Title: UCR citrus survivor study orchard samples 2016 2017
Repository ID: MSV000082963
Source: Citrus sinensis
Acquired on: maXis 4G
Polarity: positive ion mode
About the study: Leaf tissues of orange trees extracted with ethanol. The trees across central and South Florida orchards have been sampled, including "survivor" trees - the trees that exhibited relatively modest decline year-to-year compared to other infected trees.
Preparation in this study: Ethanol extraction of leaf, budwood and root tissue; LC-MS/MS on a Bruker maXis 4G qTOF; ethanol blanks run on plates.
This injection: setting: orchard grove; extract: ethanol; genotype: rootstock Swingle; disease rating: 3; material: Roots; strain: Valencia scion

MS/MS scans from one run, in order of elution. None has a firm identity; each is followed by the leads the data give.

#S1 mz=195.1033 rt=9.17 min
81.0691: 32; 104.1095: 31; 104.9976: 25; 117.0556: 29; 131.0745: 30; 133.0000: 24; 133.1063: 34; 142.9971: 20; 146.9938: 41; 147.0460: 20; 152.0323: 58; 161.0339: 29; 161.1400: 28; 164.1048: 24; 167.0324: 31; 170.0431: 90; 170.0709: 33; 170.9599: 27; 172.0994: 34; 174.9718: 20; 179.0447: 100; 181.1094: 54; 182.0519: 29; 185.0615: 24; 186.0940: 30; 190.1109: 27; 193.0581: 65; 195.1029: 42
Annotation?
Mass differences fit C6H6 to 117.0556.

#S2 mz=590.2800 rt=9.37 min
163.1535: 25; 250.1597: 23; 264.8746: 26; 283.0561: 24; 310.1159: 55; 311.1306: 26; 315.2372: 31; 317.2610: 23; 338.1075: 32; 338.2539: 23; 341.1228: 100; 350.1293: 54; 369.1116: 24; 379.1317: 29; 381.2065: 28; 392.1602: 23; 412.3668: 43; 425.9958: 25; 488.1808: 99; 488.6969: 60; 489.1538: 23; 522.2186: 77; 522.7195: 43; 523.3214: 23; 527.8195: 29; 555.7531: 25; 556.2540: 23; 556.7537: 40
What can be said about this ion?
Mass differences fit C5H8 to 522.2186. By mass alone: 163.1535 C6H19N4O+.

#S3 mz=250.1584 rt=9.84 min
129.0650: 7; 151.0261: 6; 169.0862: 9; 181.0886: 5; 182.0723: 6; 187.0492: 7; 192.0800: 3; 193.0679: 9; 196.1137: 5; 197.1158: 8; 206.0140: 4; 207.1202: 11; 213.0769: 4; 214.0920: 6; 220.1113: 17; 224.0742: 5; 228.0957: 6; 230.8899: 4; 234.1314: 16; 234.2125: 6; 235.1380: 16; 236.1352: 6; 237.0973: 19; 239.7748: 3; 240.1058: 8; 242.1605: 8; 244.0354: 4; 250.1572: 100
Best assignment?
Ion formula probably C18H20N+. A better scan would help confirm this.

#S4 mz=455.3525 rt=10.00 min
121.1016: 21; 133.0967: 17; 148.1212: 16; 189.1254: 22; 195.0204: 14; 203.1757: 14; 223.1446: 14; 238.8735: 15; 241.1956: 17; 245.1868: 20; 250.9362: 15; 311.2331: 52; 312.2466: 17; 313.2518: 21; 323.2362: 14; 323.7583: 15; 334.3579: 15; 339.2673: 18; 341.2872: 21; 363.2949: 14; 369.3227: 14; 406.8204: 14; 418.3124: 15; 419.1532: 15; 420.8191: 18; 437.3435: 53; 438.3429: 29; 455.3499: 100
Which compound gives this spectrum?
Composition C30H47O3+; not identified further. Much of the strong signal is not assigned to this ion.

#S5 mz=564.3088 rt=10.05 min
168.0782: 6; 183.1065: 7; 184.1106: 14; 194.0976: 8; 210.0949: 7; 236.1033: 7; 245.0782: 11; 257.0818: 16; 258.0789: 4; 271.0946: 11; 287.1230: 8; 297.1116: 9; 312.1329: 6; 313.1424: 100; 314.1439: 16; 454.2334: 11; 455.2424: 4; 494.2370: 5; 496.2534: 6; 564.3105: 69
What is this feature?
Ion formula probably C37H42NO4+.
Peaks: 184.1106 C13H14N+; 245.0782 C14H13O4+; 257.0818 C15H13O4+; 271.0946 C16H15O4+; 297.1116 C18H17O4+; 313.1424 C19H21O4+; 454.2334 C30H32NO3+; 564.3105 C37H42NO4+ (precursor)

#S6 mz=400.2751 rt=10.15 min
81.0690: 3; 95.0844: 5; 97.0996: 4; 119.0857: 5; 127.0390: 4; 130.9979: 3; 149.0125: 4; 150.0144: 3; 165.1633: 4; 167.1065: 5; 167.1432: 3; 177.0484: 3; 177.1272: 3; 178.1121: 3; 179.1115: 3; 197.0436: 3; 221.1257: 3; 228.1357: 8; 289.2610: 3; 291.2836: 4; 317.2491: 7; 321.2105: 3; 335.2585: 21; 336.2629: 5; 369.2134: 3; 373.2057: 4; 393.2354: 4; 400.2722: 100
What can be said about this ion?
By mass alone: 165.1633 C12H21+, 119.0857 C9H11+, 97.0996 C7H13+.

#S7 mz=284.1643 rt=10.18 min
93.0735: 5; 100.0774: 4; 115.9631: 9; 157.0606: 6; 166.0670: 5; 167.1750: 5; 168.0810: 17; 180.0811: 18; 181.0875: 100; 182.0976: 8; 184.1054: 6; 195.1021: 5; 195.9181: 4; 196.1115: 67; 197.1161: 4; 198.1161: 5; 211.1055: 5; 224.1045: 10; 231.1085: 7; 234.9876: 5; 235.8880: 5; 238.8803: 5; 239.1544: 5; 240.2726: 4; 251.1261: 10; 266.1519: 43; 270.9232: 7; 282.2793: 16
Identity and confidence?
Likely formula C18H21NO2 ([M+H]+, ion C18H22NO2+).
Peaks: 168.0810 C12H10N+; 180.0811 C13H10N+; 196.1115 C14H14N+; 224.1045 C15H14NO+; 266.1519 C18H20NO+

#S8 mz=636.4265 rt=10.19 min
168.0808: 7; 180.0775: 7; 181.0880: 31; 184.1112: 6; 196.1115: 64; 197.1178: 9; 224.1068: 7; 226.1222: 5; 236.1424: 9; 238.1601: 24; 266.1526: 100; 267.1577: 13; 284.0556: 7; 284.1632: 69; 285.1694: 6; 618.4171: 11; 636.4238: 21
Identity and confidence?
Ranked ion formulas (unconfirmed): C39H58NO6+ 0.60; C32H62NO11+ 0.25. If C39H58NO6+: main product ions: 618.4171 C39H56NO5+, 284.1632 C18H22NO2+, 284.0556 C15H10NO5+, 266.1526 C18H20NO+, 238.1601 C17H20N+, 236.1424 C17H18N+, 226.1222 C15H16NO+, 224.1068 C15H14NO+, 196.1115 C14H14N+, 184.1112 C13H14N+, 168.0808 C12H10N+. Mass differences fit H2O to 618.4171.

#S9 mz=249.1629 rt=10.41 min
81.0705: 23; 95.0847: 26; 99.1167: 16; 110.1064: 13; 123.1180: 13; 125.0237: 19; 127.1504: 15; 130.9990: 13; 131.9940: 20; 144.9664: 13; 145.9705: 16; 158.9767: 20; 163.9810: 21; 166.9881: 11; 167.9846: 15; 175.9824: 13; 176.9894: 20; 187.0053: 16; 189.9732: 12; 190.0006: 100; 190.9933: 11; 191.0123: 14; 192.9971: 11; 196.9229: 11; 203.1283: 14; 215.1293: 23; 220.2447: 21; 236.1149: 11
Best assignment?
By mass alone: 99.1167 C7H15+, 81.0705 C6H9+.

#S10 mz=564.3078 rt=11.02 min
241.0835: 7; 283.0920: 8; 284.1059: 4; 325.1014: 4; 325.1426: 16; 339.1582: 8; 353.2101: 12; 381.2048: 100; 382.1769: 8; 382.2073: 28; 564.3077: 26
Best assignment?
Ranked ion formulas (unconfirmed): C30H47NO7P+ 0.22.

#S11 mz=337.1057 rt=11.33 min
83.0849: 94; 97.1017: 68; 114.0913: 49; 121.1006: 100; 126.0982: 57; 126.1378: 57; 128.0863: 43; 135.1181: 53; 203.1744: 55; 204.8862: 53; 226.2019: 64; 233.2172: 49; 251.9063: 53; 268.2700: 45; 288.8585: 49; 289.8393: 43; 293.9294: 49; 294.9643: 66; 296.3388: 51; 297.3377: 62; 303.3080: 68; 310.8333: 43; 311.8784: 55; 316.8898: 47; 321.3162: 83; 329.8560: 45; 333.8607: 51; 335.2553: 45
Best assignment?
By mass alone: 121.1006 C9H13+, 97.1017 C7H13+, 83.0849 C6H11+.

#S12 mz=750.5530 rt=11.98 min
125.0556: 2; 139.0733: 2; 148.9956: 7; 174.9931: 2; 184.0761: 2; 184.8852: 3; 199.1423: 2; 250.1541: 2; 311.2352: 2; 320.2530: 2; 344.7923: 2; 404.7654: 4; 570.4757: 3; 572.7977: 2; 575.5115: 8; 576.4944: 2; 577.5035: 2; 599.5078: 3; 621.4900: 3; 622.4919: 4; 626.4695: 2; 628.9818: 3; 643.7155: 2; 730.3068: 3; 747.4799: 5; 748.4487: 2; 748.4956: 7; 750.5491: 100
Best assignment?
Likely the lipid HexCer 35:2;O3 (C41H77NO9, [M+Na]+). Another ion of the same compound would help confirm this.
Peaks: 125.0556 C5H10NaO2+; 139.0733 C6H12NaO2+; 184.0761 C12H10NO+; 320.2530 C18H35NNaO2+; 577.5035 C33H69O7+; 621.4900 C34H69O9+; 750.5491 C41H77NNaO9+ (precursor)

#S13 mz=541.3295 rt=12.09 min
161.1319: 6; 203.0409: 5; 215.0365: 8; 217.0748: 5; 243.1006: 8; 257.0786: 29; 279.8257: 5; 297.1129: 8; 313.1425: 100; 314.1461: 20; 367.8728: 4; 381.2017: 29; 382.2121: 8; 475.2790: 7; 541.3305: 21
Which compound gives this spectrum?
Ranked ion formulas (unconfirmed): C28H49N2O6S+ 0.20. By mass alone: 161.1319 C12H17+.

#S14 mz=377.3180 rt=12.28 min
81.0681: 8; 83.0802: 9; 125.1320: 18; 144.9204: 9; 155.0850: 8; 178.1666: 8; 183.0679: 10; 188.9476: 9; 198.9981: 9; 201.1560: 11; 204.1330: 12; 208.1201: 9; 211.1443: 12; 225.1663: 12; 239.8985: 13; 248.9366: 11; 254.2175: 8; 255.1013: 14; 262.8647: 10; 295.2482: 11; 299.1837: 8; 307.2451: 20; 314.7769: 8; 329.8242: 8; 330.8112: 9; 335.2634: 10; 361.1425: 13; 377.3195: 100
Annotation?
Ion formula probably C28H41+. A better scan would help confirm this.

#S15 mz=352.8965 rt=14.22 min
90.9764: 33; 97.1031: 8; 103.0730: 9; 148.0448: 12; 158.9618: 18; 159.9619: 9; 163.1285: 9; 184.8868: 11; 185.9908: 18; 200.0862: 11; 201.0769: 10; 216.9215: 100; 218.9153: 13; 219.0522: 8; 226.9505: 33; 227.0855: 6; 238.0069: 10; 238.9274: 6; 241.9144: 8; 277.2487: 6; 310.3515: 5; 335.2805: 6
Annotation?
Reads as inorganic or metal-containing ion. A better scan would help confirm this.
